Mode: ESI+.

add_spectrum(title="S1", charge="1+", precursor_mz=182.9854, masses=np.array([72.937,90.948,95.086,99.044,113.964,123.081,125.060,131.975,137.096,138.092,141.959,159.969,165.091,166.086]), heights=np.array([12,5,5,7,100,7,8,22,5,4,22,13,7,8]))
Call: Likely inorganic or metal-containing ion. Observed at 2.0 min.

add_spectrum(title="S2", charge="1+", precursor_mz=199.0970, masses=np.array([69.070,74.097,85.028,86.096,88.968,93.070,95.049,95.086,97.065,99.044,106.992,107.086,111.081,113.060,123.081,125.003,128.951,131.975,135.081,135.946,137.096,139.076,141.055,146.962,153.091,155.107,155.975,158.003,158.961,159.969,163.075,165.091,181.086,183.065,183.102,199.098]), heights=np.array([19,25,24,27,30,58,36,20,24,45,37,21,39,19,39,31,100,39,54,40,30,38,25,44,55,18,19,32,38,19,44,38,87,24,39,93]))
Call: Neutral losses: H2O to 181.086, 2 H2O to 163.075, CH2O2 to 153.091, CH2O2 + H2O to 135.081. Low-mass fragments fit 165.091 C10H13O2+, 155.107 C9H15O2+, 141.055 C7H9O3+, 139.076 C8H11O2+, 137.096 C9H13O+, 135.081 C9H11O+, 123.081 C8H11O+, 113.060 C6H9O2+, 111.081 C7H11O+, 107.086 C8H11+, 99.044 C5H7O2+, 97.065 C6H9O+, 95.086 C7H11+, 95.049 C6H7O+, 93.070 C7H9+, 85.028 C4H5O2+, 69.070 C5H9+. Formula: undetermined. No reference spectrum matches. Observed at 2.0 min.

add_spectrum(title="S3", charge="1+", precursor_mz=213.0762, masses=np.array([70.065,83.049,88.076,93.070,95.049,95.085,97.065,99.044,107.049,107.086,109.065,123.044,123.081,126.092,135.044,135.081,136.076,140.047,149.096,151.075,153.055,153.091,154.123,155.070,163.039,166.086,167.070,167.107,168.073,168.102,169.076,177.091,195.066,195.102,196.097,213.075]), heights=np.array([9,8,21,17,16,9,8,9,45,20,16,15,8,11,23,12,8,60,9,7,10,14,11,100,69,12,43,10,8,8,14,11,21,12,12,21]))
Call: Tentatively Danielone, COc1cc(C(=O)CO)cc(OC)c1O (C10H12O5, [M+H]+). Observed at 2.0 min.
Peak formulas, by exact mass: 83.049 = C5H7O+ loss of C5H6O4; 93.070 = C7H9+ loss of C3H4O5; 95.049 = C6H7O+ loss of C4H6O4; 95.085 = C7H11+ loss of C3H2O5; 97.065 = C6H9O+ loss of C4H4O4; 99.044 = C5H7O2+ loss of C5H6O3; 107.049 = C7H7O+ loss of C3H6O4; 107.086 = C8H11+ loss of C2H2O5; 109.065 = C7H9O+ loss of C3H4O4; 123.044 = C7H7O2+ loss of C3H6O3; 123.081 = C8H11O+ loss of C2H2O4; 135.044 = C8H7O2+ loss of C2H6O3; 135.081 = C9H11O+ loss of CH2O4; 140.047 = C7H8O3+•; 151.075 = C9H11O2+ loss of CH2O3; 153.055 = C8H9O3+ loss of C2H4O2; 155.070 = C8H11O3+ loss of C2H2O2; 163.039 = C9H7O3+ loss of CH6O2; 167.070 = C9H11O3+ loss of CH2O2; 195.066 = C10H11O4+ loss of H2O; 213.075 = C10H13O5+ precursor
Ranked candidates for C10H12O5 [M+H]+: Danielone, COc1cc(C(=O)CO)cc(OC)c1O, p=63%; other, p=37%

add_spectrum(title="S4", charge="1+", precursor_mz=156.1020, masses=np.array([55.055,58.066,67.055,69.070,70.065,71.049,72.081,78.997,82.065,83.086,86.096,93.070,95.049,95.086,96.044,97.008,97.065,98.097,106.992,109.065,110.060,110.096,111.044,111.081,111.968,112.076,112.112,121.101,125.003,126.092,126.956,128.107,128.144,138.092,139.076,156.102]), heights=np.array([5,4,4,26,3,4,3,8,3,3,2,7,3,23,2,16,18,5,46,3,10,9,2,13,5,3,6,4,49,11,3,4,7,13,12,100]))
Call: Likely formula C8H13NO2 ([M+H]+, ion C8H14NO2+). Observed at 2.0 min.
Peak formulas, by exact mass: 55.055 = C4H7+ loss of C4H7NO2; 58.066 = C3H8N+ loss of C5H6O2; 67.055 = C5H7+ loss of C3H7NO2; 69.070 = C5H9+ loss of C3H5NO2; 70.065 = C4H8N+ loss of C4H6O2; 71.049 = C4H7O+ loss of C4H7NO; 72.081 = C4H10N+ loss of C4H4O2; 82.065 = C5H8N+ loss of C3H6O2; 83.086 = C6H11+ loss of C2H3NO2; 86.096 = C5H12N+ loss of C3H2O2; 93.070 = C7H9+ loss of CH5NO2; 95.049 = C6H7O+ loss of C2H7NO; 95.086 = C7H11+ loss of CH3NO2; 96.044 = C5H6NO+ loss of C3H8O; 97.065 = C6H9O+ loss of C2H5NO; 98.097 = C6H12N+ loss of C2H2O2; 109.065 = C7H9O+ loss of CH5NO; 110.060 = C6H8NO+ loss of C2H6O; 110.096 = C7H12N+ loss of CH2O2; 111.044 = C6H7O2+ loss of C2H7N; 111.081 = C7H11O+ loss of CH3NO; 112.076 = C6H10NO+ loss of C2H4O; 112.112 = C7H14N+ loss of CO2; 126.092 = C7H12NO+ loss of CH2O; 128.107 = C7H14NO+ loss of CO; 138.092 = C8H12NO+ loss of H2O; 139.076 = C8H11O2+ loss of NH3; 156.102 = C8H14NO2+ precursor

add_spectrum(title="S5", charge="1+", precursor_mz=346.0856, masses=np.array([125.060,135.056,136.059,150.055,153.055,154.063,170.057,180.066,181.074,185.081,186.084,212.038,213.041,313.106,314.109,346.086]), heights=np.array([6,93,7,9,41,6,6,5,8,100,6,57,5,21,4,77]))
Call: Likely formula C16H15N3O4S ([M+H]+, ion C16H16N3O4S+). Likely class: Benzimidazoles. Observed at 2.0 min.
Peak formulas, by exact mass: 125.060 = C7H9O2+; 135.056 = C7H7N2O+; 150.055 = C8H8NO2+ loss of C8H8N2O2S; 153.055 = C8H9O3+ loss of C8H7N3OS; 180.066 = C9H10NO3+ loss of C7H6N2OS; 212.038 = C9H10NO3S+ loss of C7H6N2O; 313.106 = C16H15N3O4+•; 346.086 = C16H16N3O4S+ precursor

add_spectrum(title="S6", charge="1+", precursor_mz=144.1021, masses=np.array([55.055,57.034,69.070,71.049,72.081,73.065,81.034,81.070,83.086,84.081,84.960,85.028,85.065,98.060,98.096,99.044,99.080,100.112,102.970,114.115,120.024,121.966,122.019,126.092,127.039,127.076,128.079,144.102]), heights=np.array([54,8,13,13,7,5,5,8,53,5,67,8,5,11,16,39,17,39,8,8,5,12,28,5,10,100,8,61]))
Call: Best ion formula, uncertain: C7H14NO2+. Possibly formed in the source. Observed at 2.1 min.
Peak formulas, by exact mass: 55.055 = C4H7+ loss of C3H7NO2; 57.034 = C3H5O+ loss of C4H9NO; 69.070 = C5H9+ loss of C2H5NO2; 71.049 = C4H7O+ loss of C3H7NO; 72.081 = C4H10N+ loss of C3H4O2; 73.065 = C4H9O+ loss of C3H5NO; 81.034 = C5H5O+ loss of C2H9NO; 81.070 = C6H9+ loss of CH5NO2; 83.086 = C6H11+ loss of CH3NO2; 84.081 = C5H10N+ loss of C2H4O2; 85.028 = C4H5O2+ loss of C3H9N; 85.065 = C5H9O+ loss of C2H5NO; 98.060 = C5H8NO+ loss of C2H6O; 98.096 = C6H12N+ loss of CH2O2; 99.044 = C5H7O2+ loss of C2H7N; 99.080 = C6H11O+ loss of CH3NO; 100.112 = C6H14N+ loss of CO2; 126.092 = C7H12NO+ loss of H2O; 127.076 = C7H11O2+ loss of NH3; 144.102 = C7H14NO2+ precursor

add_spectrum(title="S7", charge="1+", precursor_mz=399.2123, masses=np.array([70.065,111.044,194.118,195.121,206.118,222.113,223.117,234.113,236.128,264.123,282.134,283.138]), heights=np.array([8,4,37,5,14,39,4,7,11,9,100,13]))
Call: Best ion formula, uncertain: C19H31N2O7+. Observed at 2.1 min.
Peak formulas, by exact mass: 70.065 = C4H8N+; 111.044 = C6H7O2+; 194.118 = C11H16NO2+; 206.118 = C12H16NO2+ loss of C7H15NO5; 222.113 = C12H16NO3+ loss of C7H15NO4; 234.113 = C13H16NO3+ loss of C6H15NO4; 236.128 = C13H18NO3+ loss of C6H13NO4; 264.123 = C14H18NO4+ loss of C5H13NO3; 282.134 = C14H20NO5+ loss of C5H11NO2

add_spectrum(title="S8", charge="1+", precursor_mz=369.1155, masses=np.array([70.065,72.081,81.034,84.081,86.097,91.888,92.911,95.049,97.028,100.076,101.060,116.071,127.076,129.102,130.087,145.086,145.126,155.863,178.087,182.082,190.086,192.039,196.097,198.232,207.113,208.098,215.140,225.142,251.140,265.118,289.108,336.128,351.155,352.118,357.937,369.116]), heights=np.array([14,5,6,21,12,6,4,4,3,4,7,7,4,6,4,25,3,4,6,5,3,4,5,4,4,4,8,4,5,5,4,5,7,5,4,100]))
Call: Low-mass fragments fit 145.086 C7H13O3+, 130.087 C6H12NO2+, 129.102 C6H13N2O+, 127.076 C7H11O2+, 116.071 C5H10NO2+, 101.060 C5H9O2+, 100.076 C5H10NO+, 97.028 C5H5O2+, 95.049 C6H7O+, 86.097 C5H12N+, 84.081 C5H10N+, 81.034 C5H5O+, 72.081 C4H10N+, 70.065 C4H8N+. Commonly read as 86.097 (leucine or isoleucine immonium), 84.081 (lysine or pipecolate immonium), 70.065 (proline immonium), though other structures fit. Tentative formulas, best first: C13H17N6O7+ (74% of fragment height); C13H25N2O6S2+ (83% of fragment height). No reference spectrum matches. Observed at 2.1 min.

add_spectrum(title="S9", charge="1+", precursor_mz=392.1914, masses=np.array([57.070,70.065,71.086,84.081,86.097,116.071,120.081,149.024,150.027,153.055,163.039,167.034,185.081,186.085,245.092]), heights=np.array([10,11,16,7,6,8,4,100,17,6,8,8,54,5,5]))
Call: Best ion formula, uncertain: C17H30NO9+. Observed at 2.1 min.
Peak formulas, by exact mass: 57.070 = C4H9+; 71.086 = C5H11+; 149.024 = C8H5O3+; 153.055 = C8H9O3+; 163.039 = C9H7O3+; 167.034 = C8H7O4+; 185.081 = C9H13O4+

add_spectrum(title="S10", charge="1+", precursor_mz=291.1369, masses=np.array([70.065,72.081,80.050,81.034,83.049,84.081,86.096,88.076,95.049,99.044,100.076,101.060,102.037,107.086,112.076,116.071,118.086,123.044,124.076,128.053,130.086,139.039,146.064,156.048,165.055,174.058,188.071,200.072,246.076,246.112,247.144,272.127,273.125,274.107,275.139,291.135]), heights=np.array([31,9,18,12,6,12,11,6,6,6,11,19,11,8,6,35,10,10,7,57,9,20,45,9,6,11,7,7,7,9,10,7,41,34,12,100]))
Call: Low-mass fragments fit 130.086 C6H12NO2+, 124.076 C7H10NO+, 123.044 C7H7O2+, 118.086 C5H12NO2+, 116.071 C5H10NO2+, 112.076 C6H10NO+, 107.086 C8H11+, 101.060 C5H9O2+, 100.076 C5H10NO+, 99.044 C5H7O2+, 95.049 C6H7O+, 88.076 C4H10NO+, 86.096 C5H12N+, 84.081 C5H10N+, 83.049 C5H7O+, 81.034 C5H5O+, 80.050 C5H6N+, 72.081 C4H10N+, 70.065 C4H8N+. Commonly read as 86.096 (leucine or isoleucine immonium), 84.081 (lysine or pipecolate immonium), 70.065 (proline immonium), though other structures fit. Formula: undetermined. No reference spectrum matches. Observed at 2.1 min.

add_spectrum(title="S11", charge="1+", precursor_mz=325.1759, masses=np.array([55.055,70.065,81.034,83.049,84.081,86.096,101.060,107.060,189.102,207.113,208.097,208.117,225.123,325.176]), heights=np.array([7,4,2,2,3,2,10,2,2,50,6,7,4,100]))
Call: Best ion formula, uncertain: C16H25N2O5+. A better scan would help confirm this. Observed at 2.1 min.
Peak formulas, by exact mass: 55.055 = C4H7+; 70.065 = C4H8N+; 81.034 = C5H5O+; 83.049 = C5H7O+; 84.081 = C5H10N+; 86.096 = C5H12N+; 101.060 = C5H9O2+; 107.060 = C6H7N2+; 189.102 = C11H13N2O+ loss of C5H12O4; 207.113 = C11H15N2O2+ loss of C5H10O3; 208.097 = C11H14NO3+ loss of C5H11NO2; 225.123 = C11H17N2O3+ loss of C5H8O2; 325.176 = C16H25N2O5+ precursor

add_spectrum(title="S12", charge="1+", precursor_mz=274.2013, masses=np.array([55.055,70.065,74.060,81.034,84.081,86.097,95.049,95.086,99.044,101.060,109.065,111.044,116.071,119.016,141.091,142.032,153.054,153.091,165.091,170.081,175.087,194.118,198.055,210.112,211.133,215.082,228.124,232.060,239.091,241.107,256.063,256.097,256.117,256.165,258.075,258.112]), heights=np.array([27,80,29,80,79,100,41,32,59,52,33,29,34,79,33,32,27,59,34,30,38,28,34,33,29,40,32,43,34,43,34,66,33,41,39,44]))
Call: Likely formula C14H27NO4 ([M+H]+, ion C14H28NO4+). Observed at 2.1 min.

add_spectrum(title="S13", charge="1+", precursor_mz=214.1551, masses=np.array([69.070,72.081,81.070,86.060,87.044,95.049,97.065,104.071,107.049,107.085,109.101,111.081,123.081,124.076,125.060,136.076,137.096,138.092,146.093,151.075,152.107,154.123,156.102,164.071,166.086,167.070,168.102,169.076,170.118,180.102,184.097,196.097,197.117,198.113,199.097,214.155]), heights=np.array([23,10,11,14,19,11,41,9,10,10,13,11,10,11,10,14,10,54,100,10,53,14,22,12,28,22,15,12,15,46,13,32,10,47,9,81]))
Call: Likely formula C10H19N3O2 ([M+H]+, ion C10H20N3O2+). A better scan would help confirm this. Observed at 2.1 min.
Peak formulas, by exact mass: 69.070 = C5H9+ loss of C5H11N3O2; 72.081 = C4H10N+ loss of C6H10N2O2; 81.070 = C6H9+ loss of C4H11N3O2; 86.060 = C4H8NO+ loss of C6H12N2O; 87.044 = C4H7O2+ loss of C6H13N3; 95.049 = C6H7O+ loss of C4H13N3O; 97.065 = C6H9O+ loss of C4H11N3O; 104.071 = C4H10NO2+ loss of C6H10N2; 107.049 = C7H7O+ loss of C3H13N3O; 107.085 = C8H11+ loss of C2H9N3O2; 109.101 = C8H13+ loss of C2H7N3O2; 111.081 = C7H11O+ loss of C3H9N3O; 123.081 = C8H11O+ loss of C2H9N3O; 124.076 = C7H10NO+ loss of C3H10N2O; 125.060 = C7H9O2+ loss of C3H11N3; 136.076 = C8H10NO+ loss of C2H10N2O; 137.096 = C9H13O+ loss of CH7N3O; 138.092 = C8H12NO+ loss of C2H8N2O; 146.093 = C5H12N3O2+ loss of C5H8; 152.107 = C9H14NO+ loss of CH6N2O; 154.123 = C9H16NO+ loss of CH4N2O; 156.102 = C8H14NO2+ loss of C2H6N2; 168.102 = C9H14NO2+ loss of CH6N2; 170.118 = C9H16NO2+ loss of CH4N2; 214.155 = C10H20N3O2+ precursor
Ranked candidates for C10H19N3O2 [M+H]+: N-(3-carboxypropyl)-N-(3-methyl-2-butenyl) guanidine, CC(C)=CCN(CCCC(=O)O)C(=N)N, p=10%; CC(C)=CCNC(N)=NCCCC(=O)O, p=4%; CC(C)=CCOC(=O)CCCN=C(N)N (in silico), p=4%; other, p=82%

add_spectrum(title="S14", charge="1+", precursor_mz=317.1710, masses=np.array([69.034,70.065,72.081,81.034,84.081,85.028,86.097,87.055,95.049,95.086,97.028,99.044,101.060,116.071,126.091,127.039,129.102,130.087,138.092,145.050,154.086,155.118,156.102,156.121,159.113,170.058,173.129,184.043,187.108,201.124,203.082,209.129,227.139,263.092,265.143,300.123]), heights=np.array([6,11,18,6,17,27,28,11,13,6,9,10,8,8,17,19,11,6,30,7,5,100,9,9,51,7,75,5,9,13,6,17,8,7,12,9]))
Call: Best ion formula, uncertain: C14H25N2O6+. Observed at 2.2 min.
Peak formulas, by exact mass: 69.034 = C4H5O+; 70.065 = C4H8N+; 72.081 = C4H10N+; 81.034 = C5H5O+; 84.081 = C5H10N+; 85.028 = C4H5O2+; 86.097 = C5H12N+; 87.055 = C3H7N2O+; 95.049 = C6H7O+; 95.086 = C7H11+; 97.028 = C5H5O2+; 99.044 = C5H7O2+; 101.060 = C5H9O2+; 116.071 = C5H10NO2+; 126.091 = C7H12NO+ loss of C7H13NO5; 127.039 = C6H7O3+ loss of C8H18N2O3; 129.102 = C6H13N2O+ loss of C8H12O5; 130.087 = C6H12NO2+ loss of C8H13NO4; 138.092 = C8H12NO+ loss of C6H13NO5; 145.050 = C6H9O4+ loss of C8H16N2O2; 154.086 = C8H12NO2+ loss of C6H13NO4; 155.118 = C8H15N2O+ loss of C6H10O5; 156.102 = C8H14NO2+ loss of C6H11NO4; 159.113 = C7H15N2O2+ loss of C7H10O4; 173.129 = C8H17N2O2+ loss of C6H8O4; 187.108 = C8H15N2O3+ loss of C6H10O3; 201.124 = C9H17N2O3+ loss of C5H8O3; 203.082 = C11H11N2O2+ loss of C3H14O4; 209.129 = C11H17N2O2+ loss of C3H8O4; 227.139 = C11H19N2O3+ loss of C3H6O3

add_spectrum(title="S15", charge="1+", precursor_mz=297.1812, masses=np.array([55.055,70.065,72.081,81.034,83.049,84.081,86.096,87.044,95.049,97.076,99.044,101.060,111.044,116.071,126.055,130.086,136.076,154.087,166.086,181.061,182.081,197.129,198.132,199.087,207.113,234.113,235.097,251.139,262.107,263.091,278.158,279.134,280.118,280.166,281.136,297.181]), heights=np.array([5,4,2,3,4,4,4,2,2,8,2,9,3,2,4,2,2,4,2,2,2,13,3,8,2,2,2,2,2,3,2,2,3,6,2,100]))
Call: Best ion formula, uncertain: C15H25N2O4+. Observed at 2.2 min.
Peak formulas, by exact mass: 55.055 = C4H7+; 70.065 = C4H8N+; 72.081 = C4H10N+; 81.034 = C5H5O+; 83.049 = C5H7O+; 84.081 = C5H10N+; 86.096 = C5H12N+; 87.044 = C4H7O2+; 95.049 = C6H7O+; 97.076 = C5H9N2+; 99.044 = C5H7O2+ loss of C10H18N2O2; 101.060 = C5H9O2+ loss of C10H16N2O2; 111.044 = C6H7O2+ loss of C9H18N2O2; 116.071 = C5H10NO2+ loss of C10H15NO2; 126.055 = C6H8NO2+ loss of C9H17NO2; 130.086 = C6H12NO2+ loss of C9H13NO2; 136.076 = C8H10NO+ loss of C7H15NO3; 154.087 = C8H12NO2+ loss of C7H13NO2; 166.086 = C9H12NO2+ loss of C6H13NO2; 181.061 = C8H9N2O3+ loss of C7H16O; 182.081 = C9H12NO3+ loss of C6H13NO; 197.129 = C10H17N2O2+ loss of C5H8O2; 199.087 = C12H11N2O+ loss of C3H14O3; 207.113 = C11H15N2O2+ loss of C4H10O2; 234.113 = C13H16NO3+ loss of C2H9NO; 251.139 = C13H19N2O3+ loss of C2H6O; 297.181 = C15H25N2O4+ precursor

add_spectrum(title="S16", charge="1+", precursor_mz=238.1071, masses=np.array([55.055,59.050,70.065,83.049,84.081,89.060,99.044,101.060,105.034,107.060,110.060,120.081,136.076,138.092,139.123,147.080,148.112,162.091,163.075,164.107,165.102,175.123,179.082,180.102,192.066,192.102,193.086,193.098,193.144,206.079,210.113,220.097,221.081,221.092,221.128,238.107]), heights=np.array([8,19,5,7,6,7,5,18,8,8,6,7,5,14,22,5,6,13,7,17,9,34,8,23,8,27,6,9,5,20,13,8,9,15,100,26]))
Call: Ion formula C12H16NO4+; adduct and structure open. A better scan would help confirm this. Observed at 2.2 min.

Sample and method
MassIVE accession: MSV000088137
